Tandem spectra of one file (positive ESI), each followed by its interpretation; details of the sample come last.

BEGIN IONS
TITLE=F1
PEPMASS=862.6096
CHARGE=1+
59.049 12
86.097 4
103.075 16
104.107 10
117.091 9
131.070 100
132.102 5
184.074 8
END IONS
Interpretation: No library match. No confident formula. Fragments with one fitting formula: 131.070 C6H11O3+, 117.091 C6H13O2+, 104.107 C5H14NO+, 103.075 C5H11O2+, 59.049 C3H7O+. tR 18.8 min.

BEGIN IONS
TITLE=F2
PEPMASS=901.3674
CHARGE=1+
184.074 2
195.063 31 C8H12NaO4+
213.073 7 C8H14NaO5+
281.100 100 C12H18NaO6+
299.110 18 C12H20NaO7+
367.136 74 C16H24NaO8+
385.146 15 C16H26NaO9+
453.173 33 C20H30NaO10+
471.183 10 C20H32NaO11+
539.208 16 C24H36NaO12+
557.220 4
625.244 3
643.260 2
END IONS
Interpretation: [M+Na]+ of C40H62O21, probably CC(O)CC(=O)OC(C)CC(=O)OC(C)CC(=O)OC(C)CC(=O)OC(C)CC(=O)OC(C)CC(=O)OC(C)CC(=O)OC(C)CC(=O)OC(C)CC(=O)OC(C)CC(=O)O. Likely class: Carboxylic acids and derivatives. Confidence 0.77. tR 17.7 min.
Structure candidates for C40H62O21 [M+Na]+, most likely first: 0.77 CC(O)CC(=O)OC(C)CC(=O)OC(C)CC(=O)OC(C)CC(=O)OC(C)CC(=O)OC(C)CC(=O)OC(C)CC(=O)OC(C)CC(=O)OC(C)CC(=O)OC(C)CC(=O)O; 0.23 other

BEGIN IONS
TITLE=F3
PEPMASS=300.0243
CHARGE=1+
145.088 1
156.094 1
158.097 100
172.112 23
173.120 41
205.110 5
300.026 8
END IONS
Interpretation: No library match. No confident formula. tR 17.9 min.

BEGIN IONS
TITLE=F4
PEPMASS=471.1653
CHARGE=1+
69.070 7 C5H9+
149.024 100 C8H5O3+
150.027 7
175.039 1
193.050 30 C10H9O4+
194.053 3
199.076 5 C13H11O2+
217.086 28 C13H13O3+
218.090 3
255.087 1
261.113 7 C15H17O4+
262.116 1
341.066 29 C18H13O7+
342.069 5
359.077 7 C18H15O8+
360.080 1
385.092 5 C20H17O8+
386.095 1
403.103 1
471.165 4 C25H27O9+ (precursor)
END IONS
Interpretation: Tentative composition C25H27O9+. Possibly formed in the source. Confidence 0.86. tR 18.2 min.

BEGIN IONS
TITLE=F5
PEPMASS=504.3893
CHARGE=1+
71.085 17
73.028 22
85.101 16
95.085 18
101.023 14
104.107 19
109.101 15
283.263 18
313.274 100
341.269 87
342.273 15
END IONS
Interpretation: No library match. Candidate ion formulas, none certain: C27H54NO7+ (86% of fragment height). If C27H54NO7+: fragment formulas: 341.269 C20H37O4+, 313.274 C19H37O3+, 283.263 C18H35O2+, 109.101 C8H13+, 101.023 C4H5O3+, 95.085 C7H11+, 85.101 C6H13+, 73.028 C3H5O2+, 71.085 C5H11+. tR 17.8 min.

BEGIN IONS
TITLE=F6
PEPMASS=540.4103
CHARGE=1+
57.033 100 C3H5O+
59.049 37 C3H7O+
81.070 22 C6H9+
97.065 17 C6H9O+
99.080 37 C6H11O+
101.096 9 C6H13O+
104.107 7
115.075 71 C6H11O2+
116.078 5
117.091 17 C6H13O2+
135.131 4
149.024 47 C8H5O3+
157.122 58 C9H17O2+
158.125 14
189.054 8
203.070 8 C12H11O3+
217.085 8 C13H13O3+
249.014 5
249.075 7
269.741 5
401.127 9
506.154 4
END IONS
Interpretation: Likely formula C27H54O9 ([M+NH4]+, ion C27H58NO9+). Likely class: Organooxygen compounds. Confidence 0.88. tR 17.7 min.
Structure candidates for C27H54O9 [M+NH4]+, most likely first: 0.19 C=CCOCC(C)OCC(C)OCC(C)OCC(C)OCC(C)OCC(C)OCC(C)OCC(C)O (in silico); 0.03 C=CCOC(C)COC(C)COC(C)COC(C)COC(C)COC(C)COC(C)COC(C)CO (in silico); 0.78 other

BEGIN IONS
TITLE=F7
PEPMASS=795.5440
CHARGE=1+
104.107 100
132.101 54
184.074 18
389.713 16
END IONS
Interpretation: The ion is C39H80NaO14+. This ion alone may not settle the call. tR 18.3 min.

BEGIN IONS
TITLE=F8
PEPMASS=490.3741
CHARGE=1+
60.081 1
73.028 1
86.096 3
104.107 100 C5H14NO+
105.110 6
132.102 24 C6H14NO2+
133.105 2
490.375 29 C26H52NO7+ (precursor)
END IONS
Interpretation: Likely LDGCC 16:0, CCCCCCCCCCCCCCCC(=O)OCC(O)COC(OCC[N+](C)(C)C)C(=O)[O-] or a close isomer (C26H51NO7, [M+H]+). Confidence 0.84. tR 17.8 min.
Structure candidates for C26H51NO7 [M+H]+, most likely first: 0.84 LDGCC 16:0, CCCCCCCCCCCCCCCC(=O)OCC(O)COC(OCC[N+](C)(C)C)C(=O)[O-]; 0.16 other

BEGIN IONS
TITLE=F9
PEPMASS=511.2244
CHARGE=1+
71.049 3
83.049 10 C5H7O+
91.054 13 C7H7+
101.060 5 C5H9O2+
119.085 100 C9H11+
175.015 8 C6H8O4P+
181.026 2
184.073 1
187.015 1
215.047 33 C9H12O4P+
227.046 1
255.078 3
275.068 8 C11H16O6P+
293.093 3
315.099 7 C14H20O6P+
333.125 9 C18H22O4P+
393.146 17 C20H26O6P+
433.178 6 C23H30O6P+
END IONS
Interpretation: Tentative composition C29H36O6P+. Confidence 0.78. tR 18.4 min.
Structure candidates for C29H35O6P [M+H]+, most likely first: 0.10 CC(C)(c1ccccc1)c1ccc(OP2(=O)OCC(CO)(CO)CO2)c(C(C)(C)c2ccccc2)c1 (in silico); 0.90 other

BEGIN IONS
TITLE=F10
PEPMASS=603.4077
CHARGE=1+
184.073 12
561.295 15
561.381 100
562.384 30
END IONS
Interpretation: The ion is C30H60NaO10+. This ion alone may not settle the call. tR 18.5 min.

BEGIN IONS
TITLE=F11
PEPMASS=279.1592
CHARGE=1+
57.070 4
108.044 1
124.087 3
149.023 100 C8H5O3+
156.012 4
159.082 1
167.034 3
193.050 3
195.118 1
204.043 5
219.057 1
223.149 1
233.133 2
234.137 1
248.120 5
251.142 1
253.072 1
261.128 1
264.115 1
END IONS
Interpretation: Likely formula C16H22O4 ([M+H]+, ion C16H23O4+). Likely class: Benzene and substituted derivatives. A better scan would help confirm this. Confidence 0.83. tR 19.2 min.
Structure candidates for C16H22O4 [M+H]+, most likely first: 0.09 Diisobutyl phthalate, CC(C)COC(=O)c1ccccc1C(=O)OCC(C)C; 0.08 Dibutyl phthalate, CCCCOC(=O)c1ccccc1C(=O)OCCCC; 0.07 Octyl hydrogen phthalate, CCCCCCCCOC(=O)c1ccccc1C(=O)O; 0.76 other

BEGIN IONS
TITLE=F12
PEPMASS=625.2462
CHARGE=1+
104.109 2
115.088 1
132.103 2
149.025 2
163.113 2
184.073 4
195.063 36 C8H12NaO4+
213.074 2
281.100 100 C12H18NaO6+
367.137 87 C16H24NaO8+
453.173 34 C20H30NaO10+
539.209 14 C24H36NaO12+
625.248 10 C28H42NaO14+ (precursor)
END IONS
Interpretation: [M+Na]+ of C28H42O14; best candidate, uncertain: CC1CC(=O)OC(C)CC(=O)OC(C)CC(=O)OC(C)CC(=O)OC(C)CC(=O)OC(C)CC(=O)OC(C)CC(=O)O1. Confidence 0.59. tR 18.0 min.
Structure candidates for C28H42O14 [M+Na]+, most likely first: 0.59 CC1CC(=O)OC(C)CC(=O)OC(C)CC(=O)OC(C)CC(=O)OC(C)CC(=O)OC(C)CC(=O)OC(C)CC(=O)O1; 0.06 CCC1OC(=O)C(CC)OC(=O)C(CC)OC(=O)C(CC)OC(=O)C(CC)OC(=O)C(CC)OC(=O)C(CC)OC1=O; 0.35 other

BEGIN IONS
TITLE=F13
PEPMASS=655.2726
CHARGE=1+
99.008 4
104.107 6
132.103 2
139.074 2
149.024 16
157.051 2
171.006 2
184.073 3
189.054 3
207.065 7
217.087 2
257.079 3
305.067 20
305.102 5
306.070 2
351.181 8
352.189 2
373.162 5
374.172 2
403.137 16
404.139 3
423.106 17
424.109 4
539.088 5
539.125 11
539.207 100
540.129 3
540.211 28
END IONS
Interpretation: The ion is C33H44NaO12+. A better scan would help confirm this. tR 18.3 min.

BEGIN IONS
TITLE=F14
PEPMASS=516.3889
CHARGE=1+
60.080 1
73.028 2
86.096 4
104.107 100 C5H14NO+
132.102 27 C6H14NO2+
END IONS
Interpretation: Tentatively LDGCC 18:1, CCCCCCCCC=CCCCCCCCC(=O)OCC(O)COC(OCC[N+](C)(C)C)C(=O)[O-] or a related isomer (C28H53NO7, [M+H]+). Confidence 0.63. tR 18.0 min.
Structure candidates for C28H53NO7 [M+H]+, most likely first: 0.63 LDGCC 18:1, CCCCCCCCC=CCCCCCCCC(=O)OCC(O)COC(OCC[N+](C)(C)C)C(=O)[O-]; 0.37 other

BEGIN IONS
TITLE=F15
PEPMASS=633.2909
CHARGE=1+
59.049 4 C3H7O+
69.070 6 C5H9+
86.097 3
104.107 39
105.110 3
132.102 15
143.049 2
149.023 100 C8H5O3+
163.039 5 C9H7O3+
171.044 3
184.074 3
189.055 25 C11H9O3+
207.065 22 C11H11O4+
217.086 17 C13H13O3+
235.097 9 C13H15O4+
253.107 6 C13H17O5+
275.127 5
283.083 2
293.138 7 C16H21O5+
323.150 2
351.180 5 C19H27O6+
355.085 3
373.091 4
376.203 2
383.113 12 C21H19O7+
385.133 3
401.123 15 C21H21O8+
441.155 12 C24H25O8+
END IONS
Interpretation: Tentative composition C33H45O12+. Confidence 0.56. tR 18.2 min.

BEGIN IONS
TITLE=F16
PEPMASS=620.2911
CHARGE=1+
69.033 100 C4H5O+
70.037 3
86.096 2
87.044 6 C4H7O2+
104.107 16
132.102 6
155.070 35 C8H11O3+
156.074 1
173.081 3
184.073 5
295.189 1
353.229 3
588.433 3
END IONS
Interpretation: Tentative composition C28H46NO14+. Confidence 0.50. tR 17.9 min.

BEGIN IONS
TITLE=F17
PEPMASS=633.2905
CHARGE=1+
88.022 5
104.107 21
125.153 6
126.847 6
128.973 6
149.023 100 C8H5O3+
151.180 6
158.094 6
184.074 7
187.218 8
189.054 27 C11H9O3+
207.065 28 C11H11O4+
211.095 6
217.087 18
224.745 7
235.098 12
275.129 6
279.842 6
284.084 6
293.139 7 C16H21O5+
320.235 6
332.298 11
384.088 6
401.131 10
406.731 6
441.162 6
515.104 6
END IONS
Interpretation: Likely formula C33H44O12 ([M+H]+, ion C33H45O12+). This ion alone may not settle the call. Confidence 0.86. tR 18.1 min.

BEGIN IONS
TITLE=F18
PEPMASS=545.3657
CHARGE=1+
503.320 100 C24H48NaO9+
504.323 29
END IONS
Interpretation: Likely formula C27H54O9 ([M+Na]+, ion C27H54NaO9+). Likely class: Organooxygen compounds. This ion alone may not settle the call. Confidence 0.84. tR 17.8 min.

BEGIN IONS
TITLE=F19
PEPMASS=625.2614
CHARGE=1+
69.070 2
104.107 2
115.087 3
139.073 4
149.023 12 C8H5O3+
167.034 3
171.005 2
184.074 1
207.065 2
217.086 5 C13H13O3+
235.096 2
253.107 8 C13H17O5+
257.078 2
305.100 7 C14H18NaO6+
321.170 17 C18H25O5+
322.172 3
351.180 6 C19H27O6+
373.163 8 C19H26NaO6+
423.106 6 C21H20NaO8+
509.084 5
509.117 8
509.178 100 C26H30NaO9+
510.121 2
510.182 28
511.197 5 C28H31O9+
539.123 2
539.189 22 C27H32NaO10+
540.193 8
END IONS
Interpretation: Likely formula C32H42O11 ([M+Na]+, ion C32H42NaO11+). Confidence 0.86. tR 18.6 min.

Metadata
Source given for the study: environmental samples
Mass spectrometer: Q Exactive
Preparation in this study: Solid-phase extraction (PPL) of seawater and microlayer samples, then untargeted LC-MS/MS on a Q Exactive.
Material: total organic matter
Extract: solid-phase extraction (PPL)
Setting: seaspray mesocosm
Study: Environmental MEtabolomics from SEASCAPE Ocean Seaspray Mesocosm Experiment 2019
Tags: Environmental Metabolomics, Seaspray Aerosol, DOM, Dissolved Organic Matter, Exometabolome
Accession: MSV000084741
